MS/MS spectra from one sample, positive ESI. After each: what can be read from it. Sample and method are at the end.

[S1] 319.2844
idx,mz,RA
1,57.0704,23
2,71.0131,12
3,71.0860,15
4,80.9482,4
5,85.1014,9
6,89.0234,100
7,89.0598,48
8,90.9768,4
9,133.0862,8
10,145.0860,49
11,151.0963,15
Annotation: Tentatively Triethylene Glycol Monododecyl Ether, CCCCCCCCCCCCOCCOCCOCCO or a related isomer (C18H38O4, [M+H]+). (p = 0.61). Retention 4.7 min.
Assigned peaks: 57.0704 C4H9+; 71.0131 C3H3O2+; 71.0860 C5H11+; 85.1014 C6H13+; 89.0234 C3H5O3+; 145.0860 C7H13O3+; 151.0963 C6H15O4+
Chance of each structure for C18H38O4 [M+H]+: Triethylene Glycol Monododecyl Ether, CCCCCCCCCCCCOCCOCCOCCO, p=0.61; none of these, p=0.39

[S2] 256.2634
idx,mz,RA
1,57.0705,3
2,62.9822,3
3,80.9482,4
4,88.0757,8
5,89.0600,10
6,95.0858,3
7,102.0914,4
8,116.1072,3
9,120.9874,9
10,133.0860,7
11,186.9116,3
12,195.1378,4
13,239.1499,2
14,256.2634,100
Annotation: Likely formula C16H33NO ([M+H]+, ion C16H34NO+). Retention 4.9 min.

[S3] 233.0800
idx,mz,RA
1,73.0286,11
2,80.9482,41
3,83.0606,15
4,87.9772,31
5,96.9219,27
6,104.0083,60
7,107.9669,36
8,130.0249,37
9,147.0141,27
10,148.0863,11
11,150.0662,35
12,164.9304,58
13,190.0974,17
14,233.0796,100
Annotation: Tentative composition C11H14NaO4+. Another ion of the same compound would help confirm this. Retention 4.9 min.

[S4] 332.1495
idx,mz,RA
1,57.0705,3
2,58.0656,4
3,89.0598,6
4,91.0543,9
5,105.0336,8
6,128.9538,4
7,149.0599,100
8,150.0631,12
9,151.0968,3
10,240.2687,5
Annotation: Tentatively Diethylene glycol dibenzoate, O=C(OCCOCCOC(=O)c1ccccc1)c1ccccc1 (C18H18O5, [M+NH4]+). Likely class: Benzene and substituted derivatives. (p = 0.62). Retention 4.9 min.
Assigned peaks: 91.0543 C7H7+; 105.0336 C7H5O+; 149.0599 C9H9O2+
Chance of each structure for C18H18O5 [M+NH4]+: Diethylene glycol dibenzoate, O=C(OCCOCCOC(=O)c1ccccc1)c1ccccc1, p=0.62; none of these, p=0.38

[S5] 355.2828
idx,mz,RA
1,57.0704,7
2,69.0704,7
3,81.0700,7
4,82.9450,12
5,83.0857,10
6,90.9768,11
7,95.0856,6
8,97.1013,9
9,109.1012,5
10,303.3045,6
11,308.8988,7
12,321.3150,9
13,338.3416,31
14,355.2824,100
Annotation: Tentative composition C19H40NaO4+. Another ion of the same compound would help confirm this. Retention 4.9 min.

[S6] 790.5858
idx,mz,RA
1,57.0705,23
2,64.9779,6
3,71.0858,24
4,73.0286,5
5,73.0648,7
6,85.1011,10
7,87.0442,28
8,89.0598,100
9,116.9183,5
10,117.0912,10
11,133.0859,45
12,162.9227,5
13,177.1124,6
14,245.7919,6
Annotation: Likely formula C39H80O14 ([M+NH4]+, ion C39H84NO14+). Likely class: Organooxygen compounds. (p = 0.87). Retention 4.8 min.
Assigned peaks: 57.0705 C4H9+; 71.0858 C5H11+; 73.0286 C3H5O2+; 73.0648 C4H9O+; 85.1011 C6H13+; 87.0442 C4H7O2+; 89.0598 C4H9O2+; 117.0912 C6H13O2+; 133.0859 C6H13O3+; 177.1124 C8H17O4+
Chance of each structure for C39H80O14 [M+NH4]+: CCCCCCCCCCCCCOCCOCCOCCOCCOCCOCCOCCOCCOCCOCCOCCOCCOCCO, p=0.26; CC(C)CCCCCCCCCCOCCOCCOCCOCCOCCOCCOCCOCCOCCOCCOCCOCCOCCO, p=0.05; none of these, p=0.69

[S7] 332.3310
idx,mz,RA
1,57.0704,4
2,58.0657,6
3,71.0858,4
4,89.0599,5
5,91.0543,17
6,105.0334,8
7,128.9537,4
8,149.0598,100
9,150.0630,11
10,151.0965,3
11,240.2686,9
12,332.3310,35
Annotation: Ion formula C23H42N+; adduct and structure open. Some main peaks are unassigned, so the spectrum may be mixed. Retention 4.7 min.

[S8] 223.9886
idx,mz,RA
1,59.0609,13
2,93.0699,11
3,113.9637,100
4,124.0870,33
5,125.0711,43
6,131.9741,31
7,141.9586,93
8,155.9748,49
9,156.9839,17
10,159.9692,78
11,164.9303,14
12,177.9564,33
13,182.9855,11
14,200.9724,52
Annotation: Likely inorganic or metal-containing ion. (p = 0.80). Retention 4.7 min.

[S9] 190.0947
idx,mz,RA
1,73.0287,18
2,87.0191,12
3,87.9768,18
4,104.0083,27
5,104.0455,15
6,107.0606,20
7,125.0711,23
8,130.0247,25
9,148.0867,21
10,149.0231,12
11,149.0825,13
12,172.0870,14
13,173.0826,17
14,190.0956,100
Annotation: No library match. No formula scored well. Fragments with one fitting formula: 148.0867 C8H10N3+, 125.0711 C6H9N2O+, 107.0606 C6H7N2+. Retention 4.7 min.

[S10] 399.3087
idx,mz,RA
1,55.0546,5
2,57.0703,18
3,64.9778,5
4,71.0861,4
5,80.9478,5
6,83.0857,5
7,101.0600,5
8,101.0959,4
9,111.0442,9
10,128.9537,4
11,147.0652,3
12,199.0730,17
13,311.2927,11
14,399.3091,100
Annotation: Tentatively 2-[2-[2-(2-tridecoxyethoxy)ethoxy]ethoxy]ethanol, CCCCCCCCCCCCCOCCOCCOCCOCCO or a related isomer (C21H44O5, [M+Na]+). Likely class: Organooxygen compounds. Another ion of the same compound would help confirm this. (p = 0.52). Retention 4.8 min.
Assigned peaks: 55.0546 C4H7+; 57.0703 C4H9+; 71.0861 C5H11+; 83.0857 C6H11+; 101.0600 C5H9O2+; 101.0959 C6H13O+; 111.0442 C6H7O2+; 147.0652 C6H11O4+; 399.3091 C21H44NaO5+ (precursor)

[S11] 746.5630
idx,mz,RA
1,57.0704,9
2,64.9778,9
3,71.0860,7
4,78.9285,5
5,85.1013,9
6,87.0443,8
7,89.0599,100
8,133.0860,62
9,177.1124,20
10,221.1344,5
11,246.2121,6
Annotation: Tentatively CCCCCCCCCCCCCOCCOCCOCCOCCOCCOCCOCCOCCOCCOCCOCCOCCO or a related isomer (C37H76O13, [M+NH4]+). Likely class: Organooxygen compounds. (p = 0.52). Retention 4.7 min.
Assigned peaks: 57.0704 C4H9+; 71.0860 C5H11+; 85.1013 C6H13+; 87.0443 C4H7O2+; 89.0599 C4H9O2+; 133.0860 C6H13O3+; 177.1124 C8H17O4+
Chance of each structure for C37H76O13 [M+NH4]+: CCCCCCCCCCCCCOCCOCCOCCOCCOCCOCCOCCOCCOCCOCCOCCOCCO, p=0.37; CC(C)CCCCCCCCCCOCCOCCOCCOCCOCCOCCOCCOCCOCCOCCOCCOCCO, p=0.04; none of these, p=0.59

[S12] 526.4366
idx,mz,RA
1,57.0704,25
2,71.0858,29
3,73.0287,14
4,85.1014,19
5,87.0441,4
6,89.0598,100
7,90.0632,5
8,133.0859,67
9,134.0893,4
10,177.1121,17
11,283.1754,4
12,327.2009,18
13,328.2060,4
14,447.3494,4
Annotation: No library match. No formula scored well. Fragments with one fitting formula: 133.0859 C6H13O3+, 89.0598 C4H9O2+, 85.1014 C6H13+, 73.0287 C3H5O2+, 71.0858 C5H11+, 57.0704 C4H9+. Retention 4.8 min.

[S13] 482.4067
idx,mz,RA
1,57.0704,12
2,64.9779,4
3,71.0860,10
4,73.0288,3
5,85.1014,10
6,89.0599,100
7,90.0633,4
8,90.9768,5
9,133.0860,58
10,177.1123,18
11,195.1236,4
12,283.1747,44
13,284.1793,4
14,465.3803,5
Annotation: Likely formula C25H52O7 ([M+NH4]+, ion C25H56NO7+). Likely class: Organooxygen compounds. (p = 0.87). Retention 4.8 min.
Assigned peaks: 57.0704 C4H9+; 71.0860 C5H11+; 85.1014 C6H13+; 283.1747 C12H27O7+; 465.3803 C25H53O7+
Chance of each structure for C25H52O7 [M+NH4]+: CCCCCCCCCCCCCOCCOCCOCCOCCOCCOCCO, p=0.15; CCCCCCCCCCCC(C)OCCOCCOCCOCCOCCOCCO (in silico), p=0.08; none of these, p=0.77

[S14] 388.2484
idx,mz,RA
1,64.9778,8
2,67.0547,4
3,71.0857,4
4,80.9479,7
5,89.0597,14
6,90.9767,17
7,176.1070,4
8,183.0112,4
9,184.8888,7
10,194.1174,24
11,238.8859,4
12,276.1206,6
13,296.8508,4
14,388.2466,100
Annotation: Likely formula C21H35NO4 ([M+Na]+, ion C21H35NNaO4+). Another ion of the same compound would help confirm this. (p = 0.75). Retention 4.8 min.
Assigned peaks: 67.0547 C5H7+; 71.0857 C5H11+; 176.1070 C11H14NO+; 194.1174 C11H16NO2+; 276.1206 C13H19NNaO4+; 388.2466 C21H35NNaO4+ (precursor)

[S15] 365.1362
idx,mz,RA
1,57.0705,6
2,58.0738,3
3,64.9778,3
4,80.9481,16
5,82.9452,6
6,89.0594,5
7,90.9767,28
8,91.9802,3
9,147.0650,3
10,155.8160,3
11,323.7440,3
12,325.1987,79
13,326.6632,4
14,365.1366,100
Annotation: Tentative composition C20H22NaO5+. Another ion of the same compound would help confirm this. Some main peaks are unassigned, so the spectrum may be mixed. Retention 4.7 min.

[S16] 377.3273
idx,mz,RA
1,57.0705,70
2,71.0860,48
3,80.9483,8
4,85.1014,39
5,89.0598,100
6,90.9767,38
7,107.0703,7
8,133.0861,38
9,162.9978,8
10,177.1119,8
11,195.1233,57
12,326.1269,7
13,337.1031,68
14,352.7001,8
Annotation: Tentatively 2-[2-[2-(2-tridecoxyethoxy)ethoxy]ethoxy]ethanol, CCCCCCCCCCCCCOCCOCCOCCOCCO or a related isomer (C21H44O5, [M+H]+). Likely class: Organooxygen compounds. (p = 0.51). Retention 4.7 min.
Assigned peaks: 57.0705 C4H9+; 71.0860 C5H11+; 85.1014 C6H13+; 107.0703 C4H11O3+; 195.1233 C8H19O5+
Chance of each structure for C21H44O5 [M+H]+: 2-[2-[2-(2-tridecoxyethoxy)ethoxy]ethoxy]ethanol, CCCCCCCCCCCCCOCCOCCOCCOCCO, p=0.51; none of these, p=0.49

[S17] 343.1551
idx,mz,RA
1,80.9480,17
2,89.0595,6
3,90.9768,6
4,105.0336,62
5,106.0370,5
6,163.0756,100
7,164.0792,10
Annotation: Tentatively Di(propylene glycol) dibenzoate, CC(COCC(C)OC(=O)c1ccccc1)OC(=O)c1ccccc1 (C20H22O5, [M+H]+). Likely class: Benzene and substituted derivatives. (p = 0.60). Retention 4.9 min.
Assigned peaks: 105.0336 C7H5O+; 163.0756 C10H11O2+
Chance of each structure for C20H22O5 [M+H]+: Di(propylene glycol) dibenzoate, CC(COCC(C)OC(=O)c1ccccc1)OC(=O)c1ccccc1, p=0.60; 2-(2-benzoyloxypropoxy)propyl benzoate, CC(COC(=O)c1ccccc1)OCC(C)OC(=O)c1ccccc1, p=0.11; 3-(3-benzoyloxypropoxy)propyl benzoate, O=C(OCCCOCCCOC(=O)c1ccccc1)c1ccccc1, p=0.10; 2-(1-benzoyloxypropan-2-yloxy)propyl benzoate, CC(COC(=O)c1ccccc1)OC(C)COC(=O)c1ccccc1, p=0.09; none of these, p=0.10

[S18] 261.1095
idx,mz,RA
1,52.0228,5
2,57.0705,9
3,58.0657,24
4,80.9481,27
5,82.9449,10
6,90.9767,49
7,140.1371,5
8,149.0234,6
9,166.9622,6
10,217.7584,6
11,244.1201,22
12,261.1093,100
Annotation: Likely inorganic or metal-containing ion. This scan alone may not settle the call. (p = 0.78). Retention 4.9 min.

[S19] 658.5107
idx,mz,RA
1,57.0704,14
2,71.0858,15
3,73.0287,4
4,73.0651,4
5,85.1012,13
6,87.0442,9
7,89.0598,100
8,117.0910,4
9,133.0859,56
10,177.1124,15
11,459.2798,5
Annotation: Tentatively C13-Alcohol-10-ethoxylate, CCCCCCCCCCCCCOCCOCCOCCOCCOCCOCCOCCOCCOCCOCCO or a related isomer (C33H68O11, [M+NH4]+). Likely class: Organooxygen compounds. (p = 0.52). Retention 4.7 min.
Assigned peaks: 57.0704 C4H9+; 71.0858 C5H11+; 73.0287 C3H5O2+; 73.0651 C4H9O+; 85.1012 C6H13+; 87.0442 C4H7O2+; 89.0598 C4H9O2+; 117.0910 C6H13O2+; 133.0859 C6H13O3+; 177.1124 C8H17O4+; 459.2798 C20H43O11+
Chance of each structure for C33H68O11 [M+NH4]+: C13-Alcohol-10-ethoxylate, CCCCCCCCCCCCCOCCOCCOCCOCCOCCOCCOCCOCCOCCOCCO, p=0.38; CC(C)CCCCCCCCCCOCCOCCOCCOCCOCCOCCOCCOCCOCCOCCO, p=0.04; none of these, p=0.58

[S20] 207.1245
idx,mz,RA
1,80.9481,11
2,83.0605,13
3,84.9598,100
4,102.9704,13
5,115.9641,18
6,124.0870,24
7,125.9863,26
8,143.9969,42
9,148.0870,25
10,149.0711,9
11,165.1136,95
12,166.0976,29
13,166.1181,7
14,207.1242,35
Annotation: Ion formula C10H15N4O+; adduct and structure open. Retention 4.7 min.

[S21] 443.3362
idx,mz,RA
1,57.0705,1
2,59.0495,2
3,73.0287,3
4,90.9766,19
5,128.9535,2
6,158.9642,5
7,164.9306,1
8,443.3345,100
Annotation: Tentative composition C23H48NaO6+. Another ion of the same compound would help confirm this. Retention 4.8 min.

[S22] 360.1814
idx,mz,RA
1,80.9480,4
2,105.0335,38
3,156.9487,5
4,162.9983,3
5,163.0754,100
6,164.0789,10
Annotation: Tentatively Di(propylene glycol) dibenzoate, CC(COCC(C)OC(=O)c1ccccc1)OC(=O)c1ccccc1 (C20H22O5, [M+NH4]+). Likely class: Benzene and substituted derivatives. (p = 0.62). Retention 4.8 min.
Assigned peaks: 105.0335 C7H5O+; 163.0754 C10H11O2+
Chance of each structure for C20H22O5 [M+NH4]+: Di(propylene glycol) dibenzoate, CC(COCC(C)OC(=O)c1ccccc1)OC(=O)c1ccccc1, p=0.62; 2-(2-benzoyloxypropoxy)propyl benzoate, CC(COC(=O)c1ccccc1)OCC(C)OC(=O)c1ccccc1, p=0.14; 2-(1-benzoyloxypropan-2-yloxy)propyl benzoate, CC(COC(=O)c1ccccc1)OC(C)COC(=O)c1ccccc1, p=0.06; 3-(3-benzoyloxypropoxy)propyl benzoate, O=C(OCCCOCCCOC(=O)c1ccccc1)c1ccccc1, p=0.04; none of these, p=0.14

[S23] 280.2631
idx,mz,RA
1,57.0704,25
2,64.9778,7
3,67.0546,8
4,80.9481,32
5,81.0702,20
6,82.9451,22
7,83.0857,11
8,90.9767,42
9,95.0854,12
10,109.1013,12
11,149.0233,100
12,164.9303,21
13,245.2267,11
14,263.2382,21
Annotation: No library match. No formula scored well. Neutral losses: H2O + NH3 to 245.2267. Fragments with one fitting formula: 109.1013 C8H13+, 95.0854 C7H11+, 83.0857 C6H11+, 81.0702 C6H9+, 67.0546 C5H7+, 57.0704 C4H9+. Retention 4.8 min.

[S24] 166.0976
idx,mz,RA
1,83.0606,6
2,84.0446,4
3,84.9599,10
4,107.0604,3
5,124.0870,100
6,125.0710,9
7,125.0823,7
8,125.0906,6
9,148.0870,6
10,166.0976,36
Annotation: Likely formula C8H11N3O ([M+H]+, ion C8H12N3O+). (p = 0.88). Retention 4.9 min.
Assigned peaks: 83.0606 C4H7N2+; 124.0870 C6H10N3+; 125.0710 C6H9N2O+; 148.0870 C8H10N3+; 166.0976 C8H12N3O+ (precursor)
Chance of each structure for C8H11N3O [M+H]+: N-(2,5-dimethylpyrimidin-4-yl)acetamide, CC(=O)Nc1nc(C)ncc1C (in silico), p=0.09; CC(=O)Nc1cnc(C)nc1C (in silico), p=0.04; CC(=O)Nc1nc(C)cnc1C (in silico), p=0.04; none of these, p=0.83

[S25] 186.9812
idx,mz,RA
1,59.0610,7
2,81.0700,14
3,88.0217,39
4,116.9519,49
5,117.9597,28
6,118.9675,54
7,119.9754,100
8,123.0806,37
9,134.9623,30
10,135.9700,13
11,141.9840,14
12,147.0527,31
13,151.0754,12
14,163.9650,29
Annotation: Likely inorganic or metal-containing ion. (p = 0.80). Retention 4.9 min.

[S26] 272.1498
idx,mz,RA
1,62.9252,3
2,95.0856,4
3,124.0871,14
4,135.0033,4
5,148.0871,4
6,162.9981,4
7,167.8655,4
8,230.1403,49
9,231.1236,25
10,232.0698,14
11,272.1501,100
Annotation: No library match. No formula scored well. Neutral losses: C2H2O to 230.1403. Fragments with one fitting formula: 148.0871 C8H10N3+, 124.0871 C6H10N3+, 95.0856 C7H11+. Retention 4.7 min.

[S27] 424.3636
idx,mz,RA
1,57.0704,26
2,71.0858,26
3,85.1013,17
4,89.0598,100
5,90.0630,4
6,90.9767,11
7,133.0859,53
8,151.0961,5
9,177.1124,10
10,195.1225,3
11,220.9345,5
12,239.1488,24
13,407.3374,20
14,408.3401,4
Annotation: Tentatively Laureth-5, CCCCCCCCCCCCOCCOCCOCCOCCOCCO or a related isomer (C22H46O6, [M+NH4]+). Likely class: Organooxygen compounds. (p = 0.69). Retention 4.7 min.
Assigned peaks: 57.0704 C4H9+; 71.0858 C5H11+; 85.1013 C6H13+; 151.0961 C6H15O4+; 239.1488 C10H23O6+; 407.3374 C22H47O6+
Chance of each structure for C22H46O6 [M+NH4]+: Laureth-5, CCCCCCCCCCCCOCCOCCOCCOCCOCCO, p=0.69; CCCCCC(C)CCCCCOCCOCCOCCOCCOCCO, p=0.07; CCCCCCCCC(C)CCOCCOCCOCCOCCOCCO, p=0.06; CCCCCCC(C)CCCCOCCOCCOCCOCCOCCO, p=0.03; none of these, p=0.15

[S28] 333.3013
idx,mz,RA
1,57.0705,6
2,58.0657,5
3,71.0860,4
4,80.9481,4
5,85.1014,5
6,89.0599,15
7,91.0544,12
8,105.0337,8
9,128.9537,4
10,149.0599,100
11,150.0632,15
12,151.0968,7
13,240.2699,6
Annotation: Likely formula C19H40O4 ([M+H]+, ion C19H41O4+). Retention 4.9 min.

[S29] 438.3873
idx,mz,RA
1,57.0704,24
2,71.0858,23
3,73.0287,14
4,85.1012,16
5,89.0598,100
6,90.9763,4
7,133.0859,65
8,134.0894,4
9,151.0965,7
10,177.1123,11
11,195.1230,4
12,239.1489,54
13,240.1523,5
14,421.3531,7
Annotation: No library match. No formula scored well. Fragments with one fitting formula: 133.0859 C6H13O3+, 89.0598 C4H9O2+, 85.1012 C6H13+, 73.0287 C3H5O2+, 71.0858 C5H11+, 57.0704 C4H9+. Retention 4.8 min.

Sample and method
Instrument: Q Exactive
Run details: method: C18 reverse phase, positive ESI, Q Exactive; run type: blank
Repository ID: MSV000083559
